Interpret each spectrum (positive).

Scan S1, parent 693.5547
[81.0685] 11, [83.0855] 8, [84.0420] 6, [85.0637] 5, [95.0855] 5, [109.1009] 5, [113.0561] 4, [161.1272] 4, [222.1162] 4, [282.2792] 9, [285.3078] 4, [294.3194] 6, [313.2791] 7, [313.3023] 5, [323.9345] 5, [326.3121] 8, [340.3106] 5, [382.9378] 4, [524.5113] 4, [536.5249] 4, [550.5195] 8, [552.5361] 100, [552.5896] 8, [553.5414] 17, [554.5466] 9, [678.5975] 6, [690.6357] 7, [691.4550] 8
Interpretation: Best ion formula, uncertain: C37H78N2O7P+. (p = 0.74). Retention time: 12.2 min.
Assigned peaks: 81.0685 C6H9+; 83.0855 C6H11+; 85.0637 C5H9O+; 95.0855 C7H11+; 109.1009 C8H13+; 554.5466 C35H72NO3+

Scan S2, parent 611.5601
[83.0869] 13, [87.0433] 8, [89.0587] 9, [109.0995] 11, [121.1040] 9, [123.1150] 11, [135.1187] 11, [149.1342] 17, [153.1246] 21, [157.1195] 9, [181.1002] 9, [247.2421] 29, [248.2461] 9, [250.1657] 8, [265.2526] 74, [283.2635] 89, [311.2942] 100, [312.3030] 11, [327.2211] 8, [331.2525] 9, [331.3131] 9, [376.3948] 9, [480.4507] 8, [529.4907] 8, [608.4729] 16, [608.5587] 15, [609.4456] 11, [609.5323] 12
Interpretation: Best ion formula, uncertain: C38H75O5+. Retention time: 12.0 min.

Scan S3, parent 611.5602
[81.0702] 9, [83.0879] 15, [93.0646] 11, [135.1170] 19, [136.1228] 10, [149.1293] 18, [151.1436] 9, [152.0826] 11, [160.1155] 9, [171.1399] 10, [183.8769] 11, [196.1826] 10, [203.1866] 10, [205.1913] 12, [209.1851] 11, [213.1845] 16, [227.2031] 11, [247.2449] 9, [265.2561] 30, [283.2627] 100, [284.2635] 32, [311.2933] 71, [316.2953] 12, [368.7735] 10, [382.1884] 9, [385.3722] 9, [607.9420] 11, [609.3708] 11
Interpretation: Best ion formula, uncertain: C38H75O5+. (p = 0.83). Retention time: 12.0 min.
Chance of each structure for C38H74O5 [M+H]+: 0.11 (18-ethoxy-18-oxooctadecan-7-yl) 12-hydroxyoctadecanoate, CCCCCCC(O)CCCCCCCCCCC(=O)OC(CCCCCC)CCCCCCCCCCC(=O)OCC; 0.05 2-(2-hexadecanoyloxyethoxy)ethyl octadecanoate, CCCCCCCCCCCCCCCCCC(=O)OCCOCCOC(=O)CCCCCCCCCCCCCCC; 0.84 none of these
Assigned peaks: 81.0702 C6H9+; 135.1170 C10H15+; 152.0826 C9H12O2+•; 213.1845 C13H25O2+; 283.2627 C18H35O2+; 311.2933 C20H39O2+

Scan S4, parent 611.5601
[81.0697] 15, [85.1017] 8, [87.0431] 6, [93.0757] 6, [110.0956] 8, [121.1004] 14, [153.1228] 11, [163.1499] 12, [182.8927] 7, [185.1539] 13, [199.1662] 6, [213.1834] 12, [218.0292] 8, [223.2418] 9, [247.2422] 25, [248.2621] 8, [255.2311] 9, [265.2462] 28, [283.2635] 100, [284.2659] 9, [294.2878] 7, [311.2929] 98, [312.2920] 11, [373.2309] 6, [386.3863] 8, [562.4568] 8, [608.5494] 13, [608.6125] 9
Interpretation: Best ion formula, uncertain: C38H75O5+. Retention time: 11.9 min.

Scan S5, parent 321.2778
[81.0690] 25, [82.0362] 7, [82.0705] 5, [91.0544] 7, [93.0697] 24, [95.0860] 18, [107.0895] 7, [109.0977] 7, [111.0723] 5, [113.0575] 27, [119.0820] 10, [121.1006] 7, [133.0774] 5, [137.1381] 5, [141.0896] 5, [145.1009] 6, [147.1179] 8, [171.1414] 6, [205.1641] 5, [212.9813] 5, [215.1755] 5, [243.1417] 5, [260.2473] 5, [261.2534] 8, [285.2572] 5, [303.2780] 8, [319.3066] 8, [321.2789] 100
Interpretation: Composition C21H37O2+; not identified further. A better scan would help confirm this. Retention time: 12.0 min.

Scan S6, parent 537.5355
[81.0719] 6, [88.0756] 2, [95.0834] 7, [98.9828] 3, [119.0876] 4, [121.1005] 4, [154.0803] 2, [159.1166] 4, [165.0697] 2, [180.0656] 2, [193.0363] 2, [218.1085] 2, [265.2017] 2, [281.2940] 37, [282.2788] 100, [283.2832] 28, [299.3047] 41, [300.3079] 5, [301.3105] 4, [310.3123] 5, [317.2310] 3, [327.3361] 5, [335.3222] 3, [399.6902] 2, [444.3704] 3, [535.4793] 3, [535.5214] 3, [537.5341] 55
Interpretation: Tentatively N-[2-(hexadecanoylamino)ethyl]hexadecanamide, CCCCCCCCCCCCCCCC(=O)NCCNC(=O)CCCCCCCCCCCCCCC or a related isomer (C34H68N2O2, [M+H]+). Class: Fatty Acyls. (p = 0.64). Retention time: 11.9 min.
Chance of each structure for C34H68N2O2 [M+H]+: 0.64 N-[2-(hexadecanoylamino)ethyl]hexadecanamide, CCCCCCCCCCCCCCCC(=O)NCCNC(=O)CCCCCCCCCCCCCCC; 0.36 none of these
Assigned peaks: 281.2940 C18H37N2+; 282.2788 C18H36NO+; 299.3047 C18H39N2O+; 327.3361 C20H43N2O+; 537.5341 precursor

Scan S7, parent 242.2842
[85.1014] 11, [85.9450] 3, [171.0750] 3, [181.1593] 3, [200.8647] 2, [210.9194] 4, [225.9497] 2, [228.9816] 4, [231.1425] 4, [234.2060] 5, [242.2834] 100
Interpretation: Composition C16H36N+; not identified further. Retention time: 12.2 min.

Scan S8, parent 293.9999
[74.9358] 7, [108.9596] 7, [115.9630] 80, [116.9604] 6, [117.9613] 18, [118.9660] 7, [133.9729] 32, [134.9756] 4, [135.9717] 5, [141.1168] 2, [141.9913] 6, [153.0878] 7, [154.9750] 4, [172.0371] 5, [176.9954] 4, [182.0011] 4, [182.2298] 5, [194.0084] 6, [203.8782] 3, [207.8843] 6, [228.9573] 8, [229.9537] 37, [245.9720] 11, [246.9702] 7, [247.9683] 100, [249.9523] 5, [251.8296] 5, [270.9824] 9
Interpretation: Reads as inorganic or metal-containing ion. (p = 0.80). Retention time: 12.5 min.

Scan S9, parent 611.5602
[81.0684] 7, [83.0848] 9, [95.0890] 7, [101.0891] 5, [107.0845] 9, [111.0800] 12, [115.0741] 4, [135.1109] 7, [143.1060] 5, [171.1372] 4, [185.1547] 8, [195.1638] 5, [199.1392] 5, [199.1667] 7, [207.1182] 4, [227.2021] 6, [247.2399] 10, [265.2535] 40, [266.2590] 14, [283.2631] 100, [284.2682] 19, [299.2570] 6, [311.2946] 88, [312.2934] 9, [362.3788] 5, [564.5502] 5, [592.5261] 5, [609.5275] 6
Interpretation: Best ion formula, uncertain: C38H75O5+. Retention time: 11.9 min.

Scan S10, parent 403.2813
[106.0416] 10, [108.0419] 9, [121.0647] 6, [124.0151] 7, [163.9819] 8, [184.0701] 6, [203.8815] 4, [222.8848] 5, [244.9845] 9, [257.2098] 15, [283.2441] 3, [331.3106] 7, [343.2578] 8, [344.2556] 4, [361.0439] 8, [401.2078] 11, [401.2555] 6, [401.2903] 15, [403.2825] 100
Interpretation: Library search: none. No formula scored well. Losses from the precursor: C2H4O2 to 343.2578. By mass alone: 121.0647 C8H9O+. Retention time: 12.1 min.

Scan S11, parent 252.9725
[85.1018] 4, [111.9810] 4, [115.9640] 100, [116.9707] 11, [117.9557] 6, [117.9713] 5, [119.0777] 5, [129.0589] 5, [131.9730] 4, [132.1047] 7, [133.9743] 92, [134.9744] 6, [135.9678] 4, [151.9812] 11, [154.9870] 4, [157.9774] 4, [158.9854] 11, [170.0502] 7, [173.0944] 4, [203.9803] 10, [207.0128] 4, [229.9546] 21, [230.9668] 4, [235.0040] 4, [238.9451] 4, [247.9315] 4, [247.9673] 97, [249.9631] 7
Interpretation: Reads as inorganic or metal-containing ion. (p = 0.80). Retention time: 12.5 min.

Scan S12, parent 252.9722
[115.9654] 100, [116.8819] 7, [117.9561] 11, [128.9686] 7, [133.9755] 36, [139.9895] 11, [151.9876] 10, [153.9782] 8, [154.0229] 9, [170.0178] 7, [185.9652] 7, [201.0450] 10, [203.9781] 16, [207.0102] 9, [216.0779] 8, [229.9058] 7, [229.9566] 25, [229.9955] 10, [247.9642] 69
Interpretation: Reads as inorganic or metal-containing ion. (p = 0.80). Retention time: 12.5 min.

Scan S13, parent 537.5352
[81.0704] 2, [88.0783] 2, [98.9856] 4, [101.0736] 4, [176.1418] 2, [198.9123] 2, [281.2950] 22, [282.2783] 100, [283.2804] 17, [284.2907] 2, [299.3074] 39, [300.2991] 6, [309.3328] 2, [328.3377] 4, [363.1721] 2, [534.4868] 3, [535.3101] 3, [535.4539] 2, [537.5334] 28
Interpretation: Tentatively N-[2-(hexadecanoylamino)ethyl]hexadecanamide, CCCCCCCCCCCCCCCC(=O)NCCNC(=O)CCCCCCCCCCCCCCC or a related isomer (C34H68N2O2, [M+H]+). Class: Fatty Acyls. (p = 0.52). Retention time: 12.0 min.
Chance of each structure for C34H68N2O2 [M+H]+: 0.40 N-[2-(hexadecanoylamino)ethyl]hexadecanamide, CCCCCCCCCCCCCCCC(=O)NCCNC(=O)CCCCCCCCCCCCCCC; 0.60 none of these
Assigned peaks: 282.2783 C18H36NO+; 537.5334 precursor

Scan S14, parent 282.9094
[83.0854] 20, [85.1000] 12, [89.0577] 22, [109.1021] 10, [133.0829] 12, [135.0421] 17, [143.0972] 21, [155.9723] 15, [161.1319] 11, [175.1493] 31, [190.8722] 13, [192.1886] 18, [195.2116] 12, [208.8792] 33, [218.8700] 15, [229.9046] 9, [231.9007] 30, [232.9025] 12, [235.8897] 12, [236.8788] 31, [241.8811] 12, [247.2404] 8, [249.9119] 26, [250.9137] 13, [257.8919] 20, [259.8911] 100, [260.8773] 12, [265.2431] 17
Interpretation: Reads as inorganic or metal-containing ion. (p = 0.65). Retention time: 12.3 min.

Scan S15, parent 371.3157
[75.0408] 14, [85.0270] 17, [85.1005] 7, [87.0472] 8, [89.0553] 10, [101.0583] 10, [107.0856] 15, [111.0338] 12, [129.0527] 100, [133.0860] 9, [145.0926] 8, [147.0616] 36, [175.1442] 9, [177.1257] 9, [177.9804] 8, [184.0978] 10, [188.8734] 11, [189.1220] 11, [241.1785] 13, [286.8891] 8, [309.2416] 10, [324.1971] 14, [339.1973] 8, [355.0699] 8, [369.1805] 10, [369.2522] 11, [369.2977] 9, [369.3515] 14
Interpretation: Composition C22H43O4+; not identified further. Some main peaks are unassigned, so the spectrum may be mixed. Retention time: 11.7 min.

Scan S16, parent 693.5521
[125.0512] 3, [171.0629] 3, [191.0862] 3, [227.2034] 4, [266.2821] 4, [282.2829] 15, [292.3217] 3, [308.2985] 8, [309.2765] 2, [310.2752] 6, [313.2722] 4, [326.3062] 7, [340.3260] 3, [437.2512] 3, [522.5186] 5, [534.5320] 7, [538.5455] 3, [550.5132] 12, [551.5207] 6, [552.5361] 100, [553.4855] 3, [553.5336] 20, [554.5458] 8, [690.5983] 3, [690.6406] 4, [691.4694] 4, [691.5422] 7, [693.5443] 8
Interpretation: Best ion formula, uncertain: C37H78N2O7P+. A better scan would help confirm this. (p = 0.72). Retention time: 12.1 min.

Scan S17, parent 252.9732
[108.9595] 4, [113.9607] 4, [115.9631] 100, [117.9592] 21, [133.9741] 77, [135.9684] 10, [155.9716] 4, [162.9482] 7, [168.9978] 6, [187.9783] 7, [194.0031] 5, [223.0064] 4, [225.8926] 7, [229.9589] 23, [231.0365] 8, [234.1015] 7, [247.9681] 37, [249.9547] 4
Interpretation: Reads as inorganic or metal-containing ion. (p = 0.80). Retention time: 12.5 min.

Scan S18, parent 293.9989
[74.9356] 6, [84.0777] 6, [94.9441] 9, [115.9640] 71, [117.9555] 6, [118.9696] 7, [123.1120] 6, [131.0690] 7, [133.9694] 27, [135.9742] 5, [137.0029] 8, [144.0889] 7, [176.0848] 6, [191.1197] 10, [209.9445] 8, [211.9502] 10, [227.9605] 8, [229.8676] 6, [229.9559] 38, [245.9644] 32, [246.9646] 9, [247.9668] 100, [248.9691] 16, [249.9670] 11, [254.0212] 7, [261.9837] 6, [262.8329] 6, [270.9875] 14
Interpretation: Reads as inorganic or metal-containing ion. (p = 0.80). Retention time: 12.4 min.

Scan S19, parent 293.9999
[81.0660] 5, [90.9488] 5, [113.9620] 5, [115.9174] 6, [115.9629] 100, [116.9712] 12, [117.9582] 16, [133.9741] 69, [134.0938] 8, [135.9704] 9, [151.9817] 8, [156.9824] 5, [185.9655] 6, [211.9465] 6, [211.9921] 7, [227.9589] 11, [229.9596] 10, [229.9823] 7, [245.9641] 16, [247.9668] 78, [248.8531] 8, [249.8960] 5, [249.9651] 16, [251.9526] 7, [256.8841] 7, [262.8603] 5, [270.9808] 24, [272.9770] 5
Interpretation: Reads as inorganic or metal-containing ion. (p = 0.80). Retention time: 12.5 min.

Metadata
Sample origin: Homo sapiens
Instrument: maXis
Material: feces (swab extract)
Extract: 90% ethanol
Title: AMG 500 09202016
Tags: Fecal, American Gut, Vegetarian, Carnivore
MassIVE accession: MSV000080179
